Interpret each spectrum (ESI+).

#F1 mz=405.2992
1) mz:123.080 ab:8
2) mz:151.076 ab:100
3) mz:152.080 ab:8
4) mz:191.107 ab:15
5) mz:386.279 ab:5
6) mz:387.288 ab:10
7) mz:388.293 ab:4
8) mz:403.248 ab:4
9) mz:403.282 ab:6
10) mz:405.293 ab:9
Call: [M+H]+ of C25H40O4; a weak lead is 11'-Carboxy-gamma-chromanol, Cc1c(O)cc2c(c1C)OC(C)(CCCC(C)CCCC(C)CCC(=O)O)CC2 or something close to it. Eluted at 332 s.
Peak formulas, by exact mass: 387.288 C25H39O3+ loss of H2O | 191.107 C12H15O2+ | 151.076 C9H11O2+ | 123.080 C8H11O+
Ranked candidates for C25H40O4 [M+H]+: 11'-Carboxy-gamma-chromanol, Cc1c(O)cc2c(c1C)OC(C)(CCCC(C)CCCC(C)CCC(=O)O)CC2: 0.68 | not listed: 0.32

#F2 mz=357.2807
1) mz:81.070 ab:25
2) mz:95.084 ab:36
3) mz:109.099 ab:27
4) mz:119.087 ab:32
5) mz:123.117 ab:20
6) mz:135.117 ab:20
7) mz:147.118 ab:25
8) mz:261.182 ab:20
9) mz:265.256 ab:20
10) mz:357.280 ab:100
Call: Small ions: 135.117 C10H15+, 123.117 C9H15+, 81.070 C6H9+. Eluted at 357 s.

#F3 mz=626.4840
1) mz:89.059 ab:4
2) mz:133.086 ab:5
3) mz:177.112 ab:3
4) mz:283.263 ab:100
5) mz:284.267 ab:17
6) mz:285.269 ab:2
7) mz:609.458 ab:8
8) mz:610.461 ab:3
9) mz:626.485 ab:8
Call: [M+NH4]+ of C32H64O10; a weak lead is CCCCCCCCCCCCCCCC(=O)OCCOCCOCCOCCOCCOCCOCCOCCO or something close to it. Likely class: Fatty Acyls. Eluted at 347 s.
Peak formulas, by exact mass: 626.485 C32H68NO10+ precursor | 609.458 C32H65O10+ loss of NH3 | 283.263 C18H35O2+ | 133.086 C6H13O3+ | 89.059 C4H9O2+
Ranked candidates for C32H64O10 [M+NH4]+: CCCCCCCCCCCCCCCC(=O)OCCOCCOCCOCCOCCOCCOCCOCCO: 0.69 | not listed: 0.31

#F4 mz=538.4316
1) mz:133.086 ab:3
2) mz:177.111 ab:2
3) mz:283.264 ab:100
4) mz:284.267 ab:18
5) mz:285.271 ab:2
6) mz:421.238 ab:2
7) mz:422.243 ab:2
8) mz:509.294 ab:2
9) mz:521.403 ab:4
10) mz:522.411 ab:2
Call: Likely CCCCCCCCCCCCCCCC(=O)OCCOCCOCCOCCOCCOCCO or a close isomer (C28H56O8, [M+NH4]+). Likely class: Fatty Acyls. Eluted at 357 s.
Peak formulas, by exact mass: 283.264 C18H35O2+
Ranked candidates for C28H56O8 [M+NH4]+: CCCCCCCCCCCCCCCC(=O)OCCOCCOCCOCCOCCOCCO: 0.72 | not listed: 0.28

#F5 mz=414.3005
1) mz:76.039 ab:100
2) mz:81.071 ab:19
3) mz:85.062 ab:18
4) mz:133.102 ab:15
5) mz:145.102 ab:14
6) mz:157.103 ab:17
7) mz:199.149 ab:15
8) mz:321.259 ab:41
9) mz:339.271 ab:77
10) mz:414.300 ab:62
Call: Small ions: 76.039 C2H6NO2+. Eluted at 333 s.

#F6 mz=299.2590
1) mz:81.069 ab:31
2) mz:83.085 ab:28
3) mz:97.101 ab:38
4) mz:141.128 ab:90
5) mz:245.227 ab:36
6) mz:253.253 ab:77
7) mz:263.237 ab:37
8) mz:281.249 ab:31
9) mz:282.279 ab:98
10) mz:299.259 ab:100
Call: C18H35O3+; most likely C18H34O3 as [M+H]+. No structure assigned. Eluted at 312 s.
Peak formulas, by exact mass: 299.259 C18H35O3+ precursor | 263.237 C18H31O+ loss of 2 H2O | 253.253 C17H33O+ loss of CH2O2 | 245.227 C18H29+ loss of 3 H2O | 141.128 C9H17O+ | 97.101 C7H13+ | 83.085 C6H11+ | 81.069 C6H9+
Ranked candidates for C18H34O3 [M+H]+: 10-Oxooctadecanoic acid, CCCCCCCCC(=O)CCCCCCCCC(=O)O: 0.26 | FA 18:1+1O, CCCCCCCCC1OC1CCCCCCCC(=O)O: 0.05 | not listed: 0.69

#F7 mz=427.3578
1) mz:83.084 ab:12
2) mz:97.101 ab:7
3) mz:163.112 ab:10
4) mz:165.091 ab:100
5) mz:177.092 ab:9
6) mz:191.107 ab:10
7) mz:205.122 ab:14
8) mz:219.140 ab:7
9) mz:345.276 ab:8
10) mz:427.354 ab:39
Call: C29H47O2+; most likely C29H46O2 as [M+H]+. No structure assigned. Likely class: Prenol lipids. Eluted at 360 s.
Peak formulas, by exact mass: 427.354 C29H47O2+ precursor | 205.122 C13H17O2+ | 191.107 C12H15O2+ | 177.092 C11H13O2+ | 165.091 C10H13O2+ | 163.112 C11H15O+ | 97.101 C7H13+
Ranked candidates for C29H46O2 [M+H]+: CC(C)=CCCC(C)=CCCC(C)CCCC1(C)CCc2c(C)c(O)c(C)c(C)c2O1: 0.39 | C=CC(C(C)CCC=C(C)CCCC(C)C)C1(C)CCc2c(C)c(O)c(C)c(C)c2O1: 0.08 | Cc1c(C)c2c(c(C)c1O)CCC(C)(CCCC(C)CC=CC(C)C=CCC(C)C)O2: 0.07 | not listed: 0.46

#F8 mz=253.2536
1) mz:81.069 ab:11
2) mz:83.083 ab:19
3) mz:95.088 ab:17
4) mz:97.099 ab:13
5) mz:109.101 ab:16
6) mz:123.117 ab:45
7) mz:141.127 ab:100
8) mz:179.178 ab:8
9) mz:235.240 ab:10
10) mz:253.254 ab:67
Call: C17H33O+; most likely C17H32O as [M+H]+. No structure assigned. A better scan would help confirm this. Eluted at 312 s.
Peak formulas, by exact mass: 253.254 C17H33O+ precursor | 179.178 C13H23+ loss of C4H10O | 141.127 C9H17O+ | 123.117 C9H15+ | 109.101 C8H13+ | 81.069 C6H9+

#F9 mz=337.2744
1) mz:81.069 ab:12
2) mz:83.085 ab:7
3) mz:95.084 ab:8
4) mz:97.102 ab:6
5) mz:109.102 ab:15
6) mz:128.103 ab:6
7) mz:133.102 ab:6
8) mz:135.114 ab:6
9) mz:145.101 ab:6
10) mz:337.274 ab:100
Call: The ion is C21H37O3+. Eluted at 321 s.

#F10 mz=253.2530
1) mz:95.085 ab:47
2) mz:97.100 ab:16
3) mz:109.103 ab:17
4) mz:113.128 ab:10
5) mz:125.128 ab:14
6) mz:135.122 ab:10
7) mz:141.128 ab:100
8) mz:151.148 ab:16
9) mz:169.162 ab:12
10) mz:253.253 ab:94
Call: The ion is C17H33O+. Possibly formed in the source. Eluted at 315 s.

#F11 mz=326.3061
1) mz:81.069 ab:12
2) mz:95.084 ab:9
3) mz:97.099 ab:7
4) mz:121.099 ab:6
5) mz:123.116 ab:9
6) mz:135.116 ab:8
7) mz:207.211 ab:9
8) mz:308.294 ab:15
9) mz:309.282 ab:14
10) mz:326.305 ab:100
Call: A weak lead: NAE 18:1, C20H39NO2, [M+H]+. Eluted at 330 s.

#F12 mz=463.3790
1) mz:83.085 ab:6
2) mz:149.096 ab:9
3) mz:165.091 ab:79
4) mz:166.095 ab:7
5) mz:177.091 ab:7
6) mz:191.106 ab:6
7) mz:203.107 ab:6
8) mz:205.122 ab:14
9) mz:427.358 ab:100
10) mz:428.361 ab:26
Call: [M+H]+ of C29H50O4; a weak lead is Cc1c(C)c2c(c(C)c1O)CCC(C)(CCCC(C)CCCC(C)(O)CCCC(C)(C)O)O2 or something close to it. Likely class: Prenol lipids. Eluted at 358 s.
Peak formulas, by exact mass: 427.358 C29H47O2+ loss of 2 H2O | 205.122 C13H17O2+ | 203.107 C13H15O2+ | 191.106 C12H15O2+ | 177.091 C11H13O2+ | 165.091 C10H13O2+ | 149.096 C10H13O+ | 83.085 C6H11+
Ranked candidates for C29H50O4 [M+H]+: Cc1c(C)c2c(c(C)c1O)CCC(C)(CCCC(C)CCCC(C)(O)CCCC(C)(C)O)O2: 0.29 | CC1=C(C)C(=O)C(CCC(C)(O)CCCC(C)CCCC(C)CCCC(C)(C)O)=C(C)C1=O: 0.10 | Cc1c(C)c2c(c(C)c1O)CCC(C)(CCCC(C)CC(O)CC(C)CCCC(C)(C)O)O2: 0.09 | Cc1c(C)c2c(c(C)c1O)CC(O)C(C)(CCCC(C)CCCC(C)CCCC(C)CO)O2 (in silico): 0.04 | not listed: 0.48

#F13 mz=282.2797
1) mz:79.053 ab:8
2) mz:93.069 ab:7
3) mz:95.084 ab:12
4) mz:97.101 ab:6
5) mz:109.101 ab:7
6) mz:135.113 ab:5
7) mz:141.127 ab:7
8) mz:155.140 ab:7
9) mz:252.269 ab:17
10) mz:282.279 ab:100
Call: The ion is C18H36NO+. Eluted at 318 s.

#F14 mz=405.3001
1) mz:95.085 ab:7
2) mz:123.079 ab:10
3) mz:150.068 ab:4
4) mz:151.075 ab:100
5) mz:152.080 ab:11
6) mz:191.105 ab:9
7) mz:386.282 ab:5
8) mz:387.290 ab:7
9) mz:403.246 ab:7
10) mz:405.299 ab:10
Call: [M+H]+ of C25H40O4; a weak lead is 11'-Carboxy-gamma-chromanol, Cc1c(O)cc2c(c1C)OC(C)(CCCC(C)CCCC(C)CCC(=O)O)CC2 or something close to it. A better scan would help confirm this. Eluted at 335 s.
Peak formulas, by exact mass: 405.299 C25H41O4+ precursor | 387.290 C25H39O3+ loss of H2O | 151.075 C9H11O2+ | 95.085 C7H11+
Ranked candidates for C25H40O4 [M+H]+: 11'-Carboxy-gamma-chromanol, Cc1c(O)cc2c(c1C)OC(C)(CCCC(C)CCCC(C)CCC(=O)O)CC2: 0.62 | not listed: 0.38

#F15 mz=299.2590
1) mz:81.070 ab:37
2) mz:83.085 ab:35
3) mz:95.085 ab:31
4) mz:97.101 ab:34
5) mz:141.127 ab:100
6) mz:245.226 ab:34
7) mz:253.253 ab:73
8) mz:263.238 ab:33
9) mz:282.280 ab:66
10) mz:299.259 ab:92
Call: C18H35O3+; most likely C18H34O3 as [M+H]+. No structure assigned. Eluted at 313 s.
Peak formulas, by exact mass: 299.259 C18H35O3+ precursor | 263.238 C18H31O+ loss of 2 H2O | 253.253 C17H33O+ loss of CH2O2 | 245.226 C18H29+ loss of 3 H2O | 141.127 C9H17O+ | 97.101 C7H13+ | 95.085 C7H11+ | 83.085 C6H11+ | 81.070 C6H9+
Ranked candidates for C18H34O3 [M+H]+: 10-Oxooctadecanoic acid, CCCCCCCCC(=O)CCCCCCCCC(=O)O: 0.26 | FA 18:1+1O, CCCCCCCCC1OC1CCCCCCCC(=O)O: 0.05 | not listed: 0.69

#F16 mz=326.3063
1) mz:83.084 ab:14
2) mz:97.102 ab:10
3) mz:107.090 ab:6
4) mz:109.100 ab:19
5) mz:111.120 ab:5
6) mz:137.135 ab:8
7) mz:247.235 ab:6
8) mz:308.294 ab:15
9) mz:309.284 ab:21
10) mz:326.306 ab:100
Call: The ion is C20H40NO2+. Eluted at 331 s.

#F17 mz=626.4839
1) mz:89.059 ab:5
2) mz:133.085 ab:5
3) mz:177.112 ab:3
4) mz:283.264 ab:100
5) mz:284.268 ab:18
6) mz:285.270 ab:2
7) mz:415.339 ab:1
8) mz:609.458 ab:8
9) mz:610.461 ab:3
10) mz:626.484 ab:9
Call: [M+NH4]+ of C32H64O10; a weak lead is CCCCCCCCCCCCCCCC(=O)OCCOCCOCCOCCOCCOCCOCCOCCO or something close to it. Likely class: Fatty Acyls. Eluted at 349 s.
Peak formulas, by exact mass: 626.484 C32H68NO10+ precursor | 609.458 C32H65O10+ loss of NH3 | 283.264 C18H35O2+ | 133.085 C6H13O3+ | 89.059 C4H9O2+
Ranked candidates for C32H64O10 [M+NH4]+: CCCCCCCCCCCCCCCC(=O)OCCOCCOCCOCCOCCOCCOCCOCCO: 0.69 | not listed: 0.31

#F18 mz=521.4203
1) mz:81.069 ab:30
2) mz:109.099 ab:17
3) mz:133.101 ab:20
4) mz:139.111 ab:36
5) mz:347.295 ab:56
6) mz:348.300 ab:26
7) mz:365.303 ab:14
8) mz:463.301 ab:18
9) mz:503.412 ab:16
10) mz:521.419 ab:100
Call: Best ion formula, uncertain: C32H57O5+. Eluted at 326 s.

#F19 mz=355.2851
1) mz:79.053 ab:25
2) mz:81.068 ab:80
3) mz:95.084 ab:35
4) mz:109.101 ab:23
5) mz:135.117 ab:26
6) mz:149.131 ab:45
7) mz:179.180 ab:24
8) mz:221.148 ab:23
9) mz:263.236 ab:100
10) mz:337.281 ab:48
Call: The ion is C21H39O4+. Eluted at 323 s.

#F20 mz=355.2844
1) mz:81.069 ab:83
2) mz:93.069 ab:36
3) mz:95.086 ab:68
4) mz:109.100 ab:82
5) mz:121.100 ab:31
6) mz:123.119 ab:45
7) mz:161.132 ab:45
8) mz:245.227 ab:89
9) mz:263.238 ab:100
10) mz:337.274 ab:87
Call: Likely the lipid MG 18:2 (C21H38O4, [M+H]+). Eluted at 320 s.

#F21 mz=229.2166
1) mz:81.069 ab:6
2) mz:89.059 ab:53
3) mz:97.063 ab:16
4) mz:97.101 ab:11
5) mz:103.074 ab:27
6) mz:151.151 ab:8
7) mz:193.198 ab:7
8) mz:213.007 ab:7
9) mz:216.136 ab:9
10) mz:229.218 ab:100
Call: Small ions: 97.101 C7H13+, 89.059 C4H9O2+. Eluted at 346 s.

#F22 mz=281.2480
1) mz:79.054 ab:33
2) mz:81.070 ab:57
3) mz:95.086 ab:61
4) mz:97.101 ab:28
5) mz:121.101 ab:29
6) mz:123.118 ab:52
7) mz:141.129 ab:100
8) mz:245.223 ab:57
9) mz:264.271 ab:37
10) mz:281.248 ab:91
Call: The ion is C18H33O2+. Eluted at 315 s.

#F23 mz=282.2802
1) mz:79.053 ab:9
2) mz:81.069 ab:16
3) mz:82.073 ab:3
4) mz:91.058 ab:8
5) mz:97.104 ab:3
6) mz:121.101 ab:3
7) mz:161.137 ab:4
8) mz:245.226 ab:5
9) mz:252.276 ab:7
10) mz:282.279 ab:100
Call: Best ion formula, uncertain: C18H36NO+. Eluted at 317 s.

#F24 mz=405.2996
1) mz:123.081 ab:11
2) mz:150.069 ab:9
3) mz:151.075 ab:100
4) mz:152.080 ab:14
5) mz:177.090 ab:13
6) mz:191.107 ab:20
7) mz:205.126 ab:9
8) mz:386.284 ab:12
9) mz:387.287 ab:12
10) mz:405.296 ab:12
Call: [M+H]+ of C25H40O4; a weak lead is 11'-Carboxy-gamma-chromanol, Cc1c(O)cc2c(c1C)OC(C)(CCCC(C)CCCC(C)CCC(=O)O)CC2 or something close to it. Eluted at 334 s.
Peak formulas, by exact mass: 405.296 C25H41O4+ precursor | 191.107 C12H15O2+ | 177.090 C11H13O2+ | 151.075 C9H11O2+ | 123.081 C8H11O+
Ranked candidates for C25H40O4 [M+H]+: 11'-Carboxy-gamma-chromanol, Cc1c(O)cc2c(c1C)OC(C)(CCCC(C)CCCC(C)CCC(=O)O)CC2: 0.67 | not listed: 0.33

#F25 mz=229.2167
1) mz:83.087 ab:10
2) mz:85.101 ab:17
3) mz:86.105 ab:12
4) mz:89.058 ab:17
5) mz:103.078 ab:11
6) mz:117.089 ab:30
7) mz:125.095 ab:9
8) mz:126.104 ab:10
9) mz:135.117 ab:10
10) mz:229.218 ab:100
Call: Small ions: 85.101 C6H13+. Eluted at 345 s.

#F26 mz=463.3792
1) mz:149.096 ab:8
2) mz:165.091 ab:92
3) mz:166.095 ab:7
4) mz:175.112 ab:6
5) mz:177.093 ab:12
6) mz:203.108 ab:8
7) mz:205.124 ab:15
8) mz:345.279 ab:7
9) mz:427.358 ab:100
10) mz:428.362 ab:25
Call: [M+H]+ of C29H50O4; a weak lead is Cc1c(C)c2c(c(C)c1O)CCC(C)(CCCC(C)CCCC(C)(O)CCCC(C)(C)O)O2 or something close to it. Likely class: Prenol lipids. Eluted at 360 s.
Peak formulas, by exact mass: 427.358 C29H47O2+ loss of 2 H2O | 345.279 C23H37O2+ | 175.112 C12H15O+ | 165.091 C10H13O2+ | 149.096 C10H13O+
Ranked candidates for C29H50O4 [M+H]+: Cc1c(C)c2c(c(C)c1O)CCC(C)(CCCC(C)CCCC(C)(O)CCCC(C)(C)O)O2: 0.29 | CC1=C(C)C(=O)C(CCC(C)(O)CCCC(C)CCCC(C)CCCC(C)(C)O)=C(C)C1=O: 0.10 | Cc1c(C)c2c(c(C)c1O)CCC(C)(CCCC(C)CC(O)CC(C)CCCC(C)(C)O)O2: 0.09 | Cc1c(C)c2c(c(C)c1O)CC(O)C(C)(CCCC(C)CCCC(C)CCCC(C)CO)O2 (in silico): 0.04 | not listed: 0.48

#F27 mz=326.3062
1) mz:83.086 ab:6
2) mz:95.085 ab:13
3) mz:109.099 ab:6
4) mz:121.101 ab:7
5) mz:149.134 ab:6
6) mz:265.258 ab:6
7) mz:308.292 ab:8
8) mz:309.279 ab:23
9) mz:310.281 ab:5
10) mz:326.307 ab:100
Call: The ion is C20H40NO2+. Eluted at 329 s.

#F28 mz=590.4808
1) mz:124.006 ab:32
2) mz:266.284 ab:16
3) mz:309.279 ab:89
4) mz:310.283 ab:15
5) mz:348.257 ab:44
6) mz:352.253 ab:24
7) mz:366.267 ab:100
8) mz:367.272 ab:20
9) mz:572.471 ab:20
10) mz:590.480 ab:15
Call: [M+H]+ of C33H67NO5S; a weak lead is 3-hydroxy-2-(pentadecanoylamino)octadecane-1-sulfonic acid, CCCCCCCCCCCCCCCC(O)C(CS(=O)(=O)O)NC(=O)CCCCCCCCCCCCCC or something close to it. Likely class: Fatty Acyls. Eluted at 359 s.
Peak formulas, by exact mass: 590.480 C33H68NO5S+ precursor | 572.471 C33H66NO4S+ loss of H2O | 366.267 C18H40NO4S+ | 352.253 C17H38NO4S+ | 348.257 C18H38NO3S+ | 309.279 C20H37O2+ | 266.284 C18H36N+ | 124.006 C2H6NO3S+
Ranked candidates for C33H67NO5S [M+H]+: CC(C)CCCCCCCCCCCCC(O)C(CS(=O)(=O)O)NC(=O)CCCCCCCCCCCC(C)C: 0.06 | 3-hydroxy-2-(pentadecanoylamino)octadecane-1-sulfonic acid, CCCCCCCCCCCCCCCC(O)C(CS(=O)(=O)O)NC(=O)CCCCCCCCCCCCCC: 0.04 | not listed: 0.90

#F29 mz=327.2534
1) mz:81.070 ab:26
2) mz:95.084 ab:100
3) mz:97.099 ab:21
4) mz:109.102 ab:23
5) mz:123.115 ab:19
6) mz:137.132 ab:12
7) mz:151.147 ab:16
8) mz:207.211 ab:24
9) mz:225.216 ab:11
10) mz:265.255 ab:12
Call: Best ion formula, uncertain: C19H35O4+. Eluted at 316 s.
Peak formulas, by exact mass: 207.211 C15H27+ | 137.132 C10H17+ | 95.084 C7H11+ | 81.070 C6H9+

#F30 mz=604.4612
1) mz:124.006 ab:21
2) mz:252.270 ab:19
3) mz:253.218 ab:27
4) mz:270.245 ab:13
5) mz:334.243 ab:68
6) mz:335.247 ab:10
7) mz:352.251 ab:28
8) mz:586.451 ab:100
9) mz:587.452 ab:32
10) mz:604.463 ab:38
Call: Losses from the precursor: H2O to 586.451. Eluted at 335 s.

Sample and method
Species: Homo sapiens
MS platform: maXis
Study design: Fecal swab extracts from American Gut participants were profiled by untargeted LC-MS/MS. The design compares people who eat more than 30 types of plants per week with those who eat fewer than 10.
Extract: 90% ethanol-water
Material: feces (swab extract)
Title: AMG Veg 500 09222016
Tags: fecal, American Gut, plant eaters
